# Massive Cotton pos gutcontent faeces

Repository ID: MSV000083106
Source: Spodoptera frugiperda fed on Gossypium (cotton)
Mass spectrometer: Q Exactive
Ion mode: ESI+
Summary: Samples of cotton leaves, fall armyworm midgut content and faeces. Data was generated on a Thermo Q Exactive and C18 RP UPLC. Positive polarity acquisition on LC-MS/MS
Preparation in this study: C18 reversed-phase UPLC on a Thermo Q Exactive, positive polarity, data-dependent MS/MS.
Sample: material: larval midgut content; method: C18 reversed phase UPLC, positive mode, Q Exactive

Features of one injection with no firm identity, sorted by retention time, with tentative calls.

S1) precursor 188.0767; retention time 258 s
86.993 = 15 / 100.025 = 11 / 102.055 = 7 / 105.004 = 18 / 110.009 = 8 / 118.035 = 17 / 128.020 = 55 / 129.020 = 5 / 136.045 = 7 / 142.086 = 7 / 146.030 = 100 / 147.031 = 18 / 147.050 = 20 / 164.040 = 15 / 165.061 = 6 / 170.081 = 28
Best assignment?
Mass differences fit C3H6 to 146.030. No confident formula. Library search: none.

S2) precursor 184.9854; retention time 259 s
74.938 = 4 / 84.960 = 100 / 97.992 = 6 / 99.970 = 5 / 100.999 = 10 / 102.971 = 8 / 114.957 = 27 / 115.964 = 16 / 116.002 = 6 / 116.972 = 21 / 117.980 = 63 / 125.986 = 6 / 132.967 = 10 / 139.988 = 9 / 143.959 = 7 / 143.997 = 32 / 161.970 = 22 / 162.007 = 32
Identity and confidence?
Reads as inorganic or metal-containing ion. Estimated probability 0.80.

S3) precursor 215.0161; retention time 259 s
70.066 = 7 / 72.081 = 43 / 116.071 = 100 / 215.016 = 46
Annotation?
Best ion formula, uncertain: C6H8NaO7+. Much of the strong signal is not assigned to this ion.

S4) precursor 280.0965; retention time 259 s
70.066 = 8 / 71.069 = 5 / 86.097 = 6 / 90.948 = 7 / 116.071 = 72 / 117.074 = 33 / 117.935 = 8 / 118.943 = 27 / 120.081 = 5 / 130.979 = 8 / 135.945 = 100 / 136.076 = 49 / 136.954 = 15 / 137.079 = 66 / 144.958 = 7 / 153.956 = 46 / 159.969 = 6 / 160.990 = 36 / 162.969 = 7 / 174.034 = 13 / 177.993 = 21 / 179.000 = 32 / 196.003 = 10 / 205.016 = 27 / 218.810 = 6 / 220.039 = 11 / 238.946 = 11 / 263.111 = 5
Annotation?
Likely iron adduct ion: FeC10H24O5+. Estimated probability 0.78.

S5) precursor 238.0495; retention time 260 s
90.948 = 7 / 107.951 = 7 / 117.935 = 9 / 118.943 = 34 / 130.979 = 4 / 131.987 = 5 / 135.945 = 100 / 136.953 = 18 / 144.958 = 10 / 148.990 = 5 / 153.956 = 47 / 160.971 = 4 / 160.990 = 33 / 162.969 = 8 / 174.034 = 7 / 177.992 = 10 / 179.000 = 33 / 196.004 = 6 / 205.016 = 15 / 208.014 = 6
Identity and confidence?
Reads as inorganic or metal-containing ion. Estimated probability 0.80.

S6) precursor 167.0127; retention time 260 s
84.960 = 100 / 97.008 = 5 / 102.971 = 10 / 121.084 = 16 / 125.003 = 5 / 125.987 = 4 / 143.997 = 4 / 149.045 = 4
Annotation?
Likely calcium adduct ion: CaC5H7N2O2+. Estimated probability 0.51.

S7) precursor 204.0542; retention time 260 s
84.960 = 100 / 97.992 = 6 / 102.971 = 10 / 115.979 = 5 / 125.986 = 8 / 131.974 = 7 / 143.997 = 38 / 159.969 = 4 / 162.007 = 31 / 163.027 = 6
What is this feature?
Likely calcium adduct ion: CaC7H13N2ONa+. Estimated probability 0.70.

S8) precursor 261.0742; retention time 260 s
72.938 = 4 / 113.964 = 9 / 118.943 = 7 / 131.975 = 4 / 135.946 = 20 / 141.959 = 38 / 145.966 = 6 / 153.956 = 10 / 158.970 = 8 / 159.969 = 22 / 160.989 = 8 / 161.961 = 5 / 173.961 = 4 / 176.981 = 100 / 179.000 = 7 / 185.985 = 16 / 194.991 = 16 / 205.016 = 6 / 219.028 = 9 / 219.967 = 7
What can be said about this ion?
Likely iron adduct ion: FeC6H20N3O3Na+. Estimated probability 0.95.

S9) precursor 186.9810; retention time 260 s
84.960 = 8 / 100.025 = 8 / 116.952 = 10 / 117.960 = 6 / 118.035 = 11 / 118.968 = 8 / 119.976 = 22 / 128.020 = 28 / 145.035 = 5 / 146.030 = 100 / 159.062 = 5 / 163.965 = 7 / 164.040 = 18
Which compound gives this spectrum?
Reads as inorganic or metal-containing ion. This scan alone may not settle the call. Estimated probability 0.78.

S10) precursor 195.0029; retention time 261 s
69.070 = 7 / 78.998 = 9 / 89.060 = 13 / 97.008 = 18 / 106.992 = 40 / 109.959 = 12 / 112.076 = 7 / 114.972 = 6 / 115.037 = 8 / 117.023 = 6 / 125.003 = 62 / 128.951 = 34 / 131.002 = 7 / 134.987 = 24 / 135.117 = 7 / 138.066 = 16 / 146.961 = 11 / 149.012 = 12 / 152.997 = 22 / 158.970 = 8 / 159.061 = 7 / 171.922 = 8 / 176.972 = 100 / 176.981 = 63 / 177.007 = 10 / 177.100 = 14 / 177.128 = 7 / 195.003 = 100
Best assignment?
No confident formula. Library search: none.

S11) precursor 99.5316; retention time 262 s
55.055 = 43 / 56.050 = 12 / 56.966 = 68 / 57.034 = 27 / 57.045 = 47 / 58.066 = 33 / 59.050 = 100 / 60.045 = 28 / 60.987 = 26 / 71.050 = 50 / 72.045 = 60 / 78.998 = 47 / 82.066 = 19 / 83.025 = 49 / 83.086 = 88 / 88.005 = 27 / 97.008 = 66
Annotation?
No confident formula. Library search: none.

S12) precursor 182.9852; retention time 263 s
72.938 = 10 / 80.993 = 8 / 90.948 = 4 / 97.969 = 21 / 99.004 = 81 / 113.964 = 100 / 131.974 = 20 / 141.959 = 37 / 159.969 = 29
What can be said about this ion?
Reads as inorganic or metal-containing ion. Estimated probability 0.80.

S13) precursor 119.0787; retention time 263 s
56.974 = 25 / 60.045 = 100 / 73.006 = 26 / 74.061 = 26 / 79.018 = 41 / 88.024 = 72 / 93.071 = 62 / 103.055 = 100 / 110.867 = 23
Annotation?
Possibly a dimer of the ion at 60.045. No confident formula. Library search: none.

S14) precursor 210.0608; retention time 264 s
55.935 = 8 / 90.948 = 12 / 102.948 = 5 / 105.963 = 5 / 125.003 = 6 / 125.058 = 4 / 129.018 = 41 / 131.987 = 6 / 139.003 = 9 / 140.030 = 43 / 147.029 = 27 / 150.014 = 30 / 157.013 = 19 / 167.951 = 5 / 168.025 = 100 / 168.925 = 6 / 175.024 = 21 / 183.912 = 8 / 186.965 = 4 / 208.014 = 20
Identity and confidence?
Ion formula C6H12NO7+; adduct and structure open.

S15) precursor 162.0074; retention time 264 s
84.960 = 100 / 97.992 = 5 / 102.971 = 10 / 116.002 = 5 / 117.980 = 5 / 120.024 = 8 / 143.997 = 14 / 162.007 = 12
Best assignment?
Reads as inorganic or metal-containing ion. Estimated probability 0.80.

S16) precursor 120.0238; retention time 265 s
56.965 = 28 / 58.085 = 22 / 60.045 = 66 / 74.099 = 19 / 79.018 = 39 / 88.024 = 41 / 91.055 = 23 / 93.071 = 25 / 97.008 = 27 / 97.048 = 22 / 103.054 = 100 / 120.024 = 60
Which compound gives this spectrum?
Low-mass fragments fit 60.045 C2H6NO+. No confident formula. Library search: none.

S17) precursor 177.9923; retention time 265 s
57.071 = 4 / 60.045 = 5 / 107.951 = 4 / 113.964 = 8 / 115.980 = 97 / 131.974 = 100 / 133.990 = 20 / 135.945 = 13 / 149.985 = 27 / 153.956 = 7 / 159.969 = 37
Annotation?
Reads as inorganic or metal-containing ion. Estimated probability 0.80.

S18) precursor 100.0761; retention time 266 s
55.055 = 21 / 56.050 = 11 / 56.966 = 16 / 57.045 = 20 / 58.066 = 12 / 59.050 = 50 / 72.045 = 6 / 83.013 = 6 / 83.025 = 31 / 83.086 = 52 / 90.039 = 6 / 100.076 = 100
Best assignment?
Best ion formula, uncertain: C5H10NO+.

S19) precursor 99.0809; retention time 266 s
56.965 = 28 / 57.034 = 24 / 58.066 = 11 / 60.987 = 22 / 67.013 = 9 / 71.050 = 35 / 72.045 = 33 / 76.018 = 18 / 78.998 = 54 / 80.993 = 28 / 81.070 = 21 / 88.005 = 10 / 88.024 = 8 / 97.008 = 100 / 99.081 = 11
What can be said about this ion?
Mass differences fit H2O to 81.070, C2H4 to 71.050, C3H6 to 57.034. Low-mass fragments fit 81.070 C6H9+, 71.050 C4H7O+, 58.066 C3H8N+, 57.034 C3H5O+. No confident formula. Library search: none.
